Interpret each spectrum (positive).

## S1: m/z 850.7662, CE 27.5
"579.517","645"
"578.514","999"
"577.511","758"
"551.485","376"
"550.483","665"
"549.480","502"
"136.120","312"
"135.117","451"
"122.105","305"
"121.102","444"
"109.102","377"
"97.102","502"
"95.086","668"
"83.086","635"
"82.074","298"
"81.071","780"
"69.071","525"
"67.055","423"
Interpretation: Fragments with one fitting formula: 109.102 C8H13+, 97.102 C7H13+, 95.086 C7H11+, 83.086 C6H11+, 81.071 C6H9+, 69.071 C5H9+, 67.055 C5H7+. It comes off at 1155 s.

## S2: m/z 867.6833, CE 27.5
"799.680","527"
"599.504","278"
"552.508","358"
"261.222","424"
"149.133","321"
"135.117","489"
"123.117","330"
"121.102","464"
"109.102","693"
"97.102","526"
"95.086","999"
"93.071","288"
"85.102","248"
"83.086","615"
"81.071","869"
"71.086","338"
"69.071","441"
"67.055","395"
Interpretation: Best ion formula, uncertain: C53H96KO6+. It comes off at 1155 s.
Peak assignments: 599.504: C39H67O4+; 261.222: C18H29O+; 109.102: C8H13+; 97.102: C7H13+; 95.086: C7H11+; 93.071: C7H9+; 85.102: C6H13+; 83.086: C6H11+; 81.071: C6H9+; 71.086: C5H11+; 69.071: C5H9+; 67.055: C5H7+

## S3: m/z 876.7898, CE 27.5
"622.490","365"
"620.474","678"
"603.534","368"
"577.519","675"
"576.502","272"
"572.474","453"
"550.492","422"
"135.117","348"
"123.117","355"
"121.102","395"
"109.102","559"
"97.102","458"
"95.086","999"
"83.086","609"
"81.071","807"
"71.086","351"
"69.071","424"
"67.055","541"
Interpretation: Best ion formula, uncertain: C55H104NO6+. The selected precursor is its M+2 isotope peak. The spectrum may be mixed. It comes off at 1158 s.

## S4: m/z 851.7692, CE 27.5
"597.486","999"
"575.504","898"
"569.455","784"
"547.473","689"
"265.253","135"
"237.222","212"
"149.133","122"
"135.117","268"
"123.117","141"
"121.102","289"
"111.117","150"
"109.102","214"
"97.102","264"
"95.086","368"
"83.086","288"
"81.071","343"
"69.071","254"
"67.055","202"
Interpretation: Fragments with one fitting formula: 111.117 C8H15+, 109.102 C8H13+, 97.102 C7H13+, 95.086 C7H11+, 83.086 C6H11+, 81.071 C6H9+, 69.071 C5H9+, 67.055 C5H7+. The spectrum may be mixed. It comes off at 1158 s.

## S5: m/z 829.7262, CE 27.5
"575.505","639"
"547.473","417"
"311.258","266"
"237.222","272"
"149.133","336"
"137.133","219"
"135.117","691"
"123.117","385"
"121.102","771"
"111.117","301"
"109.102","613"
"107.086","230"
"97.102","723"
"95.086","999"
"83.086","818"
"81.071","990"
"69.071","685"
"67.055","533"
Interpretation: Ion C53H97O6+, likely [M+H]+ of C53H96O6; structure open. It comes off at 1158 s.
Peak assignments: 575.505: C37H67O4+; 547.473: C35H63O4+; 311.258: C19H35O3+; 237.222: C16H29O+; 137.133: C10H17+; 111.117: C8H15+; 109.102: C8H13+; 107.086: C8H11+; 97.102: C7H13+; 95.086: C7H11+; 83.086: C6H11+; 81.071: C6H9+; 69.071: C5H9+; 67.055: C5H7+

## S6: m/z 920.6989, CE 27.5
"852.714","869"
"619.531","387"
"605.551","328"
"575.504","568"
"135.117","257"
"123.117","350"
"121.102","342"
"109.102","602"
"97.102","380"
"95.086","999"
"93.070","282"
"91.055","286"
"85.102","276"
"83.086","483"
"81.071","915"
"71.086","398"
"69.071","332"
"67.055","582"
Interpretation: Fragments with one fitting formula: 109.102 C8H13+, 97.102 C7H13+, 95.086 C7H11+, 93.070 C7H9+, 91.055 C7H7+, 85.102 C6H13+, 83.086 C6H11+, 81.071 C6H9+, 71.086 C5H11+, 69.071 C5H9+, 67.055 C5H7+. Often a marker: 91.055 (benzyl or tropylium); isomers are possible. The spectrum may be mixed. It comes off at 1158 s.

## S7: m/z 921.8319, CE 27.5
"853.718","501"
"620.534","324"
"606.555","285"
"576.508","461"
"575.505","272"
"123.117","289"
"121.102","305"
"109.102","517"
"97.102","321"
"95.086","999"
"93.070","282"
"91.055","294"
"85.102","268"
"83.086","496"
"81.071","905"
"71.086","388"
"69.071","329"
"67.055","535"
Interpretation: Best ion formula, uncertain: C57H110NO7+. The spectrum may be mixed. It comes off at 1158 s.

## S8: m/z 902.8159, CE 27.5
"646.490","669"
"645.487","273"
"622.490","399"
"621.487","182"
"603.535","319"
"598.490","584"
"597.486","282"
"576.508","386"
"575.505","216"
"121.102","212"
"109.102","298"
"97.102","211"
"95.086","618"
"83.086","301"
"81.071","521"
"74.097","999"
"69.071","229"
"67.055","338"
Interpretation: Ion formula C57H108NO6+; adduct and structure open. Class: Glycerolipids. A better scan would help confirm this. The spectrum may be mixed. It comes off at 1162 s.
Peak assignments: 603.535: C39H71O4+; 575.505: C37H67O4+; 109.102: C8H13+; 97.102: C7H13+; 95.086: C7H11+; 83.086: C6H11+; 81.071: C6H9+; 69.071: C5H9+; 67.055: C5H7+

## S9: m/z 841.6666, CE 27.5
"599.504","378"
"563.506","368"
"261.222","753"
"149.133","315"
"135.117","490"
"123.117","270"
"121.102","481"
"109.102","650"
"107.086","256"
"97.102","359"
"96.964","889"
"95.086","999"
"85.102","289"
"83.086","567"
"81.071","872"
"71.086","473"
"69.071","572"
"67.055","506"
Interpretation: Best ion formula, uncertain: C51H94KO6+. It comes off at 1164 s.
Peak assignments: 599.504: C39H67O4+; 563.506: C36H67O4+; 261.222: C18H29O+; 109.102: C8H13+; 107.086: C8H11+; 97.102: C7H13+; 95.086: C7H11+; 85.102: C6H13+; 83.086: C6H11+; 81.071: C6H9+; 71.086: C5H11+; 69.071: C5H9+; 67.055: C5H7+

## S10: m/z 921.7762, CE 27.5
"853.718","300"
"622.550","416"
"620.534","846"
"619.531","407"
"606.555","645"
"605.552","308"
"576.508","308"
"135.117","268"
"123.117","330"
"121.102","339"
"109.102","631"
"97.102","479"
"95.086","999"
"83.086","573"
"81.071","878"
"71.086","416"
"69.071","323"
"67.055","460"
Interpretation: Ion formula C59H102NO6+; adduct and structure open. Class: Glycerolipids. The selected precursor is its M+1 isotope peak. The spectrum may be mixed. It comes off at 1165 s.

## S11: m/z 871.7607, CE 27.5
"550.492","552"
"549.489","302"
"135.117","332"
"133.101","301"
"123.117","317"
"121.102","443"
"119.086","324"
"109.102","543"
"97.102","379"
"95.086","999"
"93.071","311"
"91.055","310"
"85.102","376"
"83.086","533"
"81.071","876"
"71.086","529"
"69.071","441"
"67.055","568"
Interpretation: Best ion formula, uncertain: C55H100NO6+. It comes off at 1166 s.

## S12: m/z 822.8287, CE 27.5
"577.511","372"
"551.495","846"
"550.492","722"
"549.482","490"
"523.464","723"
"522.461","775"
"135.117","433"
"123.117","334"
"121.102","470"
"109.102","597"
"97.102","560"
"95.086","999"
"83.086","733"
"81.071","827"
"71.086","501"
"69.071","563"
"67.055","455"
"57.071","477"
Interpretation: Fragments with one fitting formula: 109.102 C8H13+, 97.102 C7H13+, 95.086 C7H11+, 83.086 C6H11+, 81.071 C6H9+, 71.086 C5H11+, 69.071 C5H9+, 67.055 C5H7+, 57.071 C4H9+. The spectrum may be mixed. It comes off at 1167 s.

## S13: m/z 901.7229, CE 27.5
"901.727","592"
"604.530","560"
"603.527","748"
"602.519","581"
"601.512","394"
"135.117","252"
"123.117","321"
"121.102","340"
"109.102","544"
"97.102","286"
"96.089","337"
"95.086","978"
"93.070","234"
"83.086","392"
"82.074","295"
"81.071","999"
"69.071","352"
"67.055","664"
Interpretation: Best ion formula, uncertain: C57H98NaO6+. The spectrum may be mixed. It comes off at 1167 s.
Peak assignments: 901.727: C57H98NaO6+ (precursor); 109.102: C8H13+; 97.102: C7H13+; 95.086: C7H11+; 93.070: C7H9+; 83.086: C6H11+; 81.071: C6H9+; 69.071: C5H9+; 67.055: C5H7+

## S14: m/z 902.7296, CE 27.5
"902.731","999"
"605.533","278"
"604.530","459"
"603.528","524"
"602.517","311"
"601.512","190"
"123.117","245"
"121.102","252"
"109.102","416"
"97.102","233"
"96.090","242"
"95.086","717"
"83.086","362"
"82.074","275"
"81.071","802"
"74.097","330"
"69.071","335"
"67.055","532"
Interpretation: Best ion formula, uncertain: C57H98NaO6+. The spectrum may be mixed. It comes off at 1167 s.

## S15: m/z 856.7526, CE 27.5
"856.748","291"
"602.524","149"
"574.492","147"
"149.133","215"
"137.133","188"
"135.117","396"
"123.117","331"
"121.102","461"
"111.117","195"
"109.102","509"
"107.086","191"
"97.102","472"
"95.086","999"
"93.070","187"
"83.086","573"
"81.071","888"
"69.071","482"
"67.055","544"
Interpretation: Best ion formula, uncertain: C55H99O6+. It comes off at 1168 s.

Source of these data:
Organism: Homo sapiens
Instrument: Thermo Q Exactive Orbitrap
Study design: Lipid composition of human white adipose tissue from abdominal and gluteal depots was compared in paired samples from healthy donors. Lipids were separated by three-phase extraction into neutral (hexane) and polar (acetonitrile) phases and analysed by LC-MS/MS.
Sample metadata: extract: hexane phase (neutral lipids); clinical group: healthy; material: adipose tissue; chromatography: Reversed phase; Thermo Accucore C18 (150 x 2.1mm,2.6um); sample source: Gluteal WAT
Project: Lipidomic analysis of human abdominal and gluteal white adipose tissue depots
